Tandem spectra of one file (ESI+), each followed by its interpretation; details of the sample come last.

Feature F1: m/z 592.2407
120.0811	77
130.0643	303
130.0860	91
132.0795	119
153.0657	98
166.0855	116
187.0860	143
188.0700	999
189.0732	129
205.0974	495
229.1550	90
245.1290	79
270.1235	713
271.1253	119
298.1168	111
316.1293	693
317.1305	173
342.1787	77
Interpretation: Tentative composition C30H34N5O8+. Elutes at 338 s.
Annotated peaks: 342.1787 = C19H24N3O3+; 298.1168 = C16H16N3O3+; 188.0700 = C11H10NO2+; 187.0860 = C11H11N2O+; 166.0855 = C9H12NO2+; 153.0657 = C7H9N2O2+; 132.0795 = C9H10N+; 130.0860 = C6H12NO2+; 130.0643 = C9H8N+; 120.0811 = C8H10N+
Possible structures (probability): O=C(O)CCC(NC(=O)C(Cc1c[nH]c2ccccc12)NC(=O)C1CCC(=O)N1)C(=O)NC(Cc1ccccc1)C(=O)O as [M+H]+ (in silico) 0.06; NC(CCC(=O)O)C(=O)NC(Cc1c[nH]c2ccccc12)C(=O)NC(CCC(=O)O)C(=O)NC(Cc1ccccc1)C(=O)O as [M+H-H2O]+ (in silico) 0.04; not listed 0.90

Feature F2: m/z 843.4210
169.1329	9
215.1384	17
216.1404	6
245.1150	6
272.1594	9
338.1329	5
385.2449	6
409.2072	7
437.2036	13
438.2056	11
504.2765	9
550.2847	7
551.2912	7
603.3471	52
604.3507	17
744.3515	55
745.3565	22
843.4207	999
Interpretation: C38H60N8NaO12+; most likely C38H60N8O12 as [M+Na]+. No structure assigned. This ion alone may not settle the call. Elutes at 328 s.
Annotated peaks: 843.4207 = C38H60N8NaO12+ precursor; 215.1384 = C10H19N2O3+; 169.1329 = C9H17N2O+

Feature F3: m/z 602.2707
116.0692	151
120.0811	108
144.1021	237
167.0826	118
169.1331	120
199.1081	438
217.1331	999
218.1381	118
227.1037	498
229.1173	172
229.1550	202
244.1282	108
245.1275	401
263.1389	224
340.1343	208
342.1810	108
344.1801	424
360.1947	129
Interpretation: Low-mass fragments fit 169.1331 C9H17N2O+. Elutes at 340 s.

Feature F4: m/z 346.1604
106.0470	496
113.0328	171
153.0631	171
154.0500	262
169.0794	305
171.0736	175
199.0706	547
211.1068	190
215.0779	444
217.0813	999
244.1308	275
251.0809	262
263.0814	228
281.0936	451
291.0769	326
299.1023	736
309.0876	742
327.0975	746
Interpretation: Tentative composition C14H24N3O7+. A better scan would help confirm this. Elutes at 334 s.

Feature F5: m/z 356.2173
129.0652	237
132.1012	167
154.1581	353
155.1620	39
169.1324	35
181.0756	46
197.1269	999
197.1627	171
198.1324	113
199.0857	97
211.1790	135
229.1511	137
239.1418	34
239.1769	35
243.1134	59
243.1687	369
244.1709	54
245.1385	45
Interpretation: Tentative composition C17H30N3O5+. Elutes at 333 s.
Annotated peaks: 243.1687 = C12H23N2O3+ (C5H7NO2 lost); 211.1790 = C12H23N2O+ (C5H7NO4 lost); 197.1269 = C10H17N2O2+ (C7H13NO3 lost); 181.0756 = C12H9N2+ (C5H21NO5 lost); 154.1581 = C10H20N+; 132.1012 = C6H14NO2+; 129.0652 = C5H9N2O2+

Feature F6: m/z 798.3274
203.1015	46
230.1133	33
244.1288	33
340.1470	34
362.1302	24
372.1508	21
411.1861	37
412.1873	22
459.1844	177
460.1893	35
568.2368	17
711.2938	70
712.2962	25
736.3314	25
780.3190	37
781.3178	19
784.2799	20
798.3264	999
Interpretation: Tentative composition C35H49N7NaO13+. Elutes at 343 s.

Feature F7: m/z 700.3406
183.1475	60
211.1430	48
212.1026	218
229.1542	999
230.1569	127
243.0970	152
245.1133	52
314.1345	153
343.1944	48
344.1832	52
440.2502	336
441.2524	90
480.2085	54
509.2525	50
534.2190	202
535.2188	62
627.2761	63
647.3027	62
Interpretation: Unknown. Elutes at 326 s.

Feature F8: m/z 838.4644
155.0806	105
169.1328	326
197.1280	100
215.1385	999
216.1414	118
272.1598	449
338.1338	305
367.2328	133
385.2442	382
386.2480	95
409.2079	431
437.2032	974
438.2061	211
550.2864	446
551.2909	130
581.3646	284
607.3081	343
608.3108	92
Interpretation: Low-mass fragments fit 169.1328 C9H17N2O+, 155.0806 C7H11N2O2+. Elutes at 329 s.

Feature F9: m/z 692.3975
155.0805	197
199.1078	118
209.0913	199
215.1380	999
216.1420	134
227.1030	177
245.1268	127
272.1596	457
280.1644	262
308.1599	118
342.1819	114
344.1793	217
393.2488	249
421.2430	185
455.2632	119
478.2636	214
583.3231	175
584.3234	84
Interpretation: No confident match or formula. Elutes at 329 s.

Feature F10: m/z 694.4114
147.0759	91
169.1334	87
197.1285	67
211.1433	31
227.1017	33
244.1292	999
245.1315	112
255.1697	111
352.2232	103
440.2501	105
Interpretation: C33H56N7O9+; most likely C33H55N7O9 as [M+H]+. No structure assigned. Elutes at 344 s.
Annotated peaks: 352.2232 = C19H26N7+; 255.1697 = C13H23N2O3+; 197.1285 = C10H17N2O2+; 169.1334 = C9H17N2O+; 147.0759 = C5H11N2O3+

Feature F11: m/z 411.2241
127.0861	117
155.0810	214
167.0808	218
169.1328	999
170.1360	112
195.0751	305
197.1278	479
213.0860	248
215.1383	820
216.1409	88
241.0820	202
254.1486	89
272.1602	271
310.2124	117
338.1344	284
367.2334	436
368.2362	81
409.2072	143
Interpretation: Losses from the precursor: CO2 to 367.2334. Low-mass fragments fit 169.1328 C9H17N2O+, 167.0808 C8H11N2O2+, 155.0810 C7H11N2O2+, 127.0861 C6H11N2O+. Elutes at 327 s.

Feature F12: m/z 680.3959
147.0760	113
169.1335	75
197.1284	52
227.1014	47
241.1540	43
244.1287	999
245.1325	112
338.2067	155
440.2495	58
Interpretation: C32H54N7O9+; most likely C32H53N7O9 as [M+H]+. No structure assigned. Elutes at 341 s.
Annotated peaks: 440.2495 = C20H34N5O6+; 241.1540 = C12H21N2O3+; 227.1014 = C10H15N2O4+; 197.1284 = C10H17N2O2+; 169.1335 = C9H17N2O+; 147.0760 = C5H11N2O3+

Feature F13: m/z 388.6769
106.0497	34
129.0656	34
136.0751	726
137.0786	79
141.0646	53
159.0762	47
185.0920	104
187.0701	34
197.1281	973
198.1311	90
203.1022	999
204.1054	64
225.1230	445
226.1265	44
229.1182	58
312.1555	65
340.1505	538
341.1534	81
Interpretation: Low-mass fragments fit 141.0646 C6H9N2O2+, 136.0751 C8H10NO+. Elutes at 342 s.

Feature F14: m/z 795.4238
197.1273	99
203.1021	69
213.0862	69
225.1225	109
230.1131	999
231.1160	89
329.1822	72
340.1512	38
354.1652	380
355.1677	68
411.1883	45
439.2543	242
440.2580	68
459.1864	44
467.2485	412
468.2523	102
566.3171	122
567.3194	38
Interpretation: C36H59N8O12+; most likely C36H58N8O12 as [M+H]+. No structure assigned. Elutes at 346 s.
Annotated peaks: 459.1864 = C22H27N4O7+; 329.1822 = C15H21N8O+; 225.1225 = C11H17N2O3+; 213.0862 = C9H13N2O4+; 197.1273 = C10H17N2O2+
Possible structures for C36H58N8O12 [M+H]+ (probability): CCC(C)C(NC(=O)C(CCC(=O)O)NC(=O)C(CC(C)C)NC(=O)C1CCC(=O)N1)C(=O)NC(C(=O)N1CCCC1C(=O)NC(CC(N)=O)C(=O)O)C(C)C (in silico) 0.08; CCC(C)C(NC(=O)C1CCC(=O)N1)C(=O)NC(CCC(=O)O)C(=O)NC(C(=O)NC(C(=O)N1CCCC1C(=O)NC(CC(N)=O)C(=O)O)C(C)C)C(C)CC (in silico) 0.03; not listed 0.89

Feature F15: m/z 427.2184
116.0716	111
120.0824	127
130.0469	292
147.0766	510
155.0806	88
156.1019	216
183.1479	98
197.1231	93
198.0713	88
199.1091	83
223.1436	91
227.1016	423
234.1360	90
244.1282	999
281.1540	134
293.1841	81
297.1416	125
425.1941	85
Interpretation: Low-mass fragments fit 156.1019 C8H14NO2+, 155.0806 C7H11N2O2+. Elutes at 339 s.

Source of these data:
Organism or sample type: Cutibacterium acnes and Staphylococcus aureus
Mass spectrometer: maXis
Sample metadata: treatment: coculture; extract: methanol-water (4:1); strain: KPA171202 and JE2; medium: BHI broth, anaerobic; time: day 8; material: culture supernatant
Study: C.acnes and S.aureus BHI coculture
